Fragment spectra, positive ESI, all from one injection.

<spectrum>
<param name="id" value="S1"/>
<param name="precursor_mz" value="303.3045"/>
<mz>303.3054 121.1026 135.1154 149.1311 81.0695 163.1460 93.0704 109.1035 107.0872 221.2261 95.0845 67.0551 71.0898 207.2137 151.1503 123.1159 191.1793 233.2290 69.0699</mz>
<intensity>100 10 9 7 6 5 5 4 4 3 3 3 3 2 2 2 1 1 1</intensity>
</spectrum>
Best ion formula, uncertain: C22H39+. This ion alone may not settle the call. Retention time: 4.5 min.

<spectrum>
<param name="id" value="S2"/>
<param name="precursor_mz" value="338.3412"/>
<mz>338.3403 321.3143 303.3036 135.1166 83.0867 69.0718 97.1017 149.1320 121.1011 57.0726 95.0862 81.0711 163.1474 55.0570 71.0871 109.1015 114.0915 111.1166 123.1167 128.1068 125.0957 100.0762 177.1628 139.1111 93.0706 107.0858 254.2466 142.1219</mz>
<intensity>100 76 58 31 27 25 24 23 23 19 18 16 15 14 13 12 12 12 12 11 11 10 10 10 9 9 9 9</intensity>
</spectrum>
Tentatively the lipid FA 22:1 amide (C22H43NO, [M+H]+). Retention time: 4.5 min.
Peak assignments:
93.0706 C7H9+
95.0862 C7H11+
97.1017 C7H13+
100.0762 C5H10NO+
107.0858 C8H11+
109.1015 C8H13+
111.1166 C8H15+
114.0915 C6H12NO+
121.1011 C9H13+
123.1167 C9H15+
125.0957 C8H13O+
128.1068 C7H14NO+
135.1166 C10H15+
139.1111 C9H15O+ (C13H29N lost)
142.1219 C8H16NO+ (C14H28 lost)
149.1320 C11H17+ (C11H27NO lost)
163.1474 C12H19+ (C10H25NO lost)
177.1628 C13H21+ (C9H23NO lost)
254.2466 C16H32NO+ (C6H12 lost)
303.3036 C22H39+ (H2O + NH3 lost)
321.3143 C22H41O+ (NH3 lost)
338.3403 precursor

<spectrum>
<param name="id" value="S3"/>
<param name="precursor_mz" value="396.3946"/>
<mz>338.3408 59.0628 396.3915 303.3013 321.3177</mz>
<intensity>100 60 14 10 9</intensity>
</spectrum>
Best ion formula, uncertain: C24H50N3O+. This ion alone may not settle the call. Retention time: 4.5 min.
Peak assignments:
338.3408 C22H44NO+ (C2H6N2 lost)
396.3915 precursor

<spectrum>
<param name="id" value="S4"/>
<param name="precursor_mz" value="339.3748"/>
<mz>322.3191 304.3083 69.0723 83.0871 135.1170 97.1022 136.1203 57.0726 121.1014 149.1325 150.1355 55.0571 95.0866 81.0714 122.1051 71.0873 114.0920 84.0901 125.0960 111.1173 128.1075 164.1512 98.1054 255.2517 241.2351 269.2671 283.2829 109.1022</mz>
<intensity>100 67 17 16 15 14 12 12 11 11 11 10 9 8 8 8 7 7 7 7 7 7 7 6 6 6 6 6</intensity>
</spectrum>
Low-mass fragments fit 135.1170 C10H15+, 128.1075 C7H14NO+, 121.1014 C9H13+, 114.0920 C6H12NO+, 111.1173 C8H15+, 109.1022 C8H13+, 97.1022 C7H13+. Retention time: 4.5 min.

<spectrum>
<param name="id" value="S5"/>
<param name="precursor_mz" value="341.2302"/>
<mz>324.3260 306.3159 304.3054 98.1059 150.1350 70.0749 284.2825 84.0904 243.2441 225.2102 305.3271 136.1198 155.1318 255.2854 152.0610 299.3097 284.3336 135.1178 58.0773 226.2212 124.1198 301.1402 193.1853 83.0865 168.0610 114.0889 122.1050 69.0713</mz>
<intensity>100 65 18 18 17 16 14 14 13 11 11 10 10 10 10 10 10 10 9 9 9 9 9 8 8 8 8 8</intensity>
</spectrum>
Low-mass fragments fit 135.1178 C10H15+, 83.0865 C6H11+. Retention time: 4.5 min.

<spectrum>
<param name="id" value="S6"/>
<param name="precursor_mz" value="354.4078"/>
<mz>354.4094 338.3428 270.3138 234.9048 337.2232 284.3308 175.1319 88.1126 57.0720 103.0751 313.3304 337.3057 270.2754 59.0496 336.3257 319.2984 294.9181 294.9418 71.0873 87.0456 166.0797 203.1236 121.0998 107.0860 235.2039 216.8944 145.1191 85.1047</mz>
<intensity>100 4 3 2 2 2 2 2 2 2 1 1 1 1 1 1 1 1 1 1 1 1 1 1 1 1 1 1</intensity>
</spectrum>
Best ion formula, uncertain: C24H52N+. Retention time: 4.8 min.

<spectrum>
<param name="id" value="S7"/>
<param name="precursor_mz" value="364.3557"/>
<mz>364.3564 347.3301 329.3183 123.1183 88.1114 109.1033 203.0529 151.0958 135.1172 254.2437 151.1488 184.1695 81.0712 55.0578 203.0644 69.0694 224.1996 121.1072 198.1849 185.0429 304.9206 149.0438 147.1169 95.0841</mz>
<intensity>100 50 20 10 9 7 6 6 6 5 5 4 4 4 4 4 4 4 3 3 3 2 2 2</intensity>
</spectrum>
Best ion formula, uncertain: C24H46NO+. Retention time: 4.8 min.
Peak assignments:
69.0694 C5H9+
88.1114 C5H14N+
135.1172 C10H15+
151.1488 C11H19+
184.1695 C11H22NO+ (C13H24 lost)
198.1849 C12H24NO+ (C12H22 lost)
224.1996 C14H26NO+ (C10H20 lost)
329.3183 C24H41+ (H2O + NH3 lost)
347.3301 C24H43O+ (NH3 lost)
364.3564 precursor

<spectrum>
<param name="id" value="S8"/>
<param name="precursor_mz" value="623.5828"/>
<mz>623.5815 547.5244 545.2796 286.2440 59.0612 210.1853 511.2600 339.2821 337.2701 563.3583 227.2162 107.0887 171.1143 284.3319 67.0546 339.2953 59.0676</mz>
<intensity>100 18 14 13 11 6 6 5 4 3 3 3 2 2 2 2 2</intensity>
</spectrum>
Low-mass fragments fit 67.0546 C5H7+, 59.0612 C2H7N2+. Retention time: 5.0 min.

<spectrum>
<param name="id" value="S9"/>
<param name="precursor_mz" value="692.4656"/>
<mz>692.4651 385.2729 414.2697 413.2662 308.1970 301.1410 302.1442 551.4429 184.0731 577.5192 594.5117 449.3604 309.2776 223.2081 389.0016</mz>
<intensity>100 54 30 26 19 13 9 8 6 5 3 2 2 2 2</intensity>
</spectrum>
The ion is C39H67NO7P+. Likely class: Glycerophospholipids. This scan alone may not settle the call. Retention time: 5.3 min.
Peak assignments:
184.0731 C5H15NO4P+
308.1970 C14H31NO4P+
449.3604 C28H49O4+
692.4651 precursor

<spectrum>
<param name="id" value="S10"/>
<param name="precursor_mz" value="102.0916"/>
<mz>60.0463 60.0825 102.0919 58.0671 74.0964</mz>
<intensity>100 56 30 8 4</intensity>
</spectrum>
Best ion formula, uncertain: C5H12NO+. Some main peaks are unassigned, so the spectrum may be mixed. Retention time: 5.4 min.

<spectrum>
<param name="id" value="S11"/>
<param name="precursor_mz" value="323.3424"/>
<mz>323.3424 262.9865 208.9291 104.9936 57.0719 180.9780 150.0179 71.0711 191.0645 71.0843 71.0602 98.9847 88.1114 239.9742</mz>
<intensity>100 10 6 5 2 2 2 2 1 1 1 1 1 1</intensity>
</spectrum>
Low-mass fragments fit 88.1114 C5H14N+, 71.0843 C5H11+, 71.0602 C3H7N2+. Retention time: 5.5 min.

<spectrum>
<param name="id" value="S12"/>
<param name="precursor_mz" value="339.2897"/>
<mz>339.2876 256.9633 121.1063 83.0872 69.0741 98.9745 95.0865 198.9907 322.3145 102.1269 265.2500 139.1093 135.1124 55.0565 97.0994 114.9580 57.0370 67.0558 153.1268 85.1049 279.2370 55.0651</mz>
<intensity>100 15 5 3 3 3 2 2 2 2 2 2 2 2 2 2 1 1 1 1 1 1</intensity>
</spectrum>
The ion is C21H39O3+. This scan alone may not settle the call. Retention time: 5.5 min.

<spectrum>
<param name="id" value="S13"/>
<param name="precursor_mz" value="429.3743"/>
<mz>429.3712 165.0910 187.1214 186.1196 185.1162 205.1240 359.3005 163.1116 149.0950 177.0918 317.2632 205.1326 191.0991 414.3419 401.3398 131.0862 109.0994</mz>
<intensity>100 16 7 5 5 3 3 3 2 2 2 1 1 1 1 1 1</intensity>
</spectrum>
The ion is C29H49O2+. This scan alone may not settle the call. Retention time: 5.5 min.

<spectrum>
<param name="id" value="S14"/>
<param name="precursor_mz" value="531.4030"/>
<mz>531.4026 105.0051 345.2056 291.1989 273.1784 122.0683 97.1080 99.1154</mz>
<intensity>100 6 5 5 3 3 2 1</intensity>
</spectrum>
Best ion formula, uncertain: C33H55O5+. This spectrum alone may not be enough to confirm it. Retention time: 6.0 min.

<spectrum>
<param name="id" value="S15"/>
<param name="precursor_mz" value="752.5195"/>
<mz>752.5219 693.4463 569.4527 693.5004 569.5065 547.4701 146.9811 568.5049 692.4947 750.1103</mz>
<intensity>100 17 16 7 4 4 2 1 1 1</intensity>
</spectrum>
Likely formula C40H76NO8P ([M+Na]+, ion C40H76NNaO8P+). Likely class: Glycerophospholipids. Retention time: 6.0 min.
Peak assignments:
146.9811 C2H5NaO4P+
692.4947 C38H72NNaO6P+ (C2H4O2 lost)
693.4463 C37H67NaO8P+ (C3H9N lost)
752.5219 precursor

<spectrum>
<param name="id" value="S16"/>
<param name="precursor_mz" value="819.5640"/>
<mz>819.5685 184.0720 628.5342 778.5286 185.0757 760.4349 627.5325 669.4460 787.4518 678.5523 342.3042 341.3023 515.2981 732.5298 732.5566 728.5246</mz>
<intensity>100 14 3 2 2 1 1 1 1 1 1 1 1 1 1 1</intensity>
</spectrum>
Best ion formula, uncertain: C46H80N2O8P+. Retention time: 6.0 min.
Peak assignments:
184.0720 C5H15NO4P+
341.3023 C21H41O3+
778.5286 C43H75N2O8P+•
819.5685 precursor

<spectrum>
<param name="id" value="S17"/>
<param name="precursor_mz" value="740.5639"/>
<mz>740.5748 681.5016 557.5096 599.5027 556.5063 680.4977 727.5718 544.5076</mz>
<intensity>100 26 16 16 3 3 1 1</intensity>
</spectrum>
Best ion formula, uncertain: C42H79NO7P+. This scan alone may not settle the call. Retention time: 6.2 min.
Peak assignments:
556.5063 C37H66NO2+ (C5H13O5P lost)
599.5027 C39H67O4+ (C3H12NO3P lost)
680.4977 C39H71NO6P+ (C3H8O lost)

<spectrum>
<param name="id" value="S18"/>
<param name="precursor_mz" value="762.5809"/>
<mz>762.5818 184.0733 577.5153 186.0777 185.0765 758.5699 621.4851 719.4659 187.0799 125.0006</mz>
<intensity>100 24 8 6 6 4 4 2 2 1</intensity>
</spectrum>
Best ion formula, uncertain: C43H82NNaO6P+. This ion alone may not settle the call. Retention time: 6.3 min.

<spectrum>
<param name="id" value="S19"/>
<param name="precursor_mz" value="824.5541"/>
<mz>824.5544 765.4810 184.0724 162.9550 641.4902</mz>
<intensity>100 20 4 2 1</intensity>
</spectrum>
Likely the lipid PC 36:2 (C44H84NO8P, [M+K]+). This ion alone may not settle the call. Retention time: 6.9 min.
Peak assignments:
162.9550 C2H5KO4P+
765.4810 C41H75KO8P+ (C3H9N lost)
824.5544 precursor

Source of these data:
Organism: Homo sapiens
Time: 24 h
Material: cells
Medium: delipidated serum DMEM
Genotype: GCKR knockdown
Strain: Huh7 Lok cell line
Treatment: oleic acid
Dose: 200 uM
Method: QTOF positive mode
Dataset: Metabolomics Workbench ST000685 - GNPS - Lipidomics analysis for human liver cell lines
